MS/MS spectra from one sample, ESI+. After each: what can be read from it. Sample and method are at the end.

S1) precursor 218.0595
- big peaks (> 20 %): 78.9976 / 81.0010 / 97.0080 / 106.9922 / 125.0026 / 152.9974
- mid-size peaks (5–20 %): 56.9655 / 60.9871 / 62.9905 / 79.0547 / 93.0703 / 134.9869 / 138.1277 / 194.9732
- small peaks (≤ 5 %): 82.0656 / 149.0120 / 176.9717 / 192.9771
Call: Small ions: 93.0703 C7H9+, 79.0547 C6H7+. Formula: undetermined. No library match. It comes off at 350 s.

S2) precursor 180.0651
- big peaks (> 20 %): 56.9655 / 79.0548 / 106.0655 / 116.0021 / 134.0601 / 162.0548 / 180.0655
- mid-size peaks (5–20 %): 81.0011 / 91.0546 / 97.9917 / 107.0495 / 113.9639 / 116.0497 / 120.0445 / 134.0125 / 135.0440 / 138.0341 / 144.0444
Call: The ion is C9H10NO3+. May be an in-source fragment. It comes off at 350 s.
Fragment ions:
- 180.0655: C9H10NO3+ precursor
- 162.0548: C9H8NO2+
- 144.0444: C9H6NO+
- 135.0440: C8H7O2+
- 134.0601: C8H8NO+
- 120.0445: C7H6NO+
- 116.0497: C8H6N+
- 107.0495: C7H7O+
- 106.0655: C7H8N+
- 91.0546: C7H7+
- 79.0548: C6H7+

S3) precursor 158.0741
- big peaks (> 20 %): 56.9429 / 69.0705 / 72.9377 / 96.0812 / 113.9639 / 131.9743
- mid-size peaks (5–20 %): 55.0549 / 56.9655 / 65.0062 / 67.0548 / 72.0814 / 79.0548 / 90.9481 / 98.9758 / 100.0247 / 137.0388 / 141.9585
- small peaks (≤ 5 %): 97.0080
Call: Small ions: 96.0812 C6H10N+, 79.0548 C6H7+, 72.0814 C4H10N+, 69.0705 C5H9+, 67.0548 C5H7+, 55.0549 C4H7+. Formula: undetermined. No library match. It comes off at 353 s.

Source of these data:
Organism or sample type: Arabidopsis thaliana
Acquired on: Q Exactive
Sample: setting: ambient light; treatment: wounding; method: C18 reverse phase, positive ESI, Q Exactive; extract: methanol-water (1:1); genotype: sulfotransferase 2a mutant; material: leaves; time: 1 h after wounding
Dataset: Athaliana WT mutant 0-6h positive mode
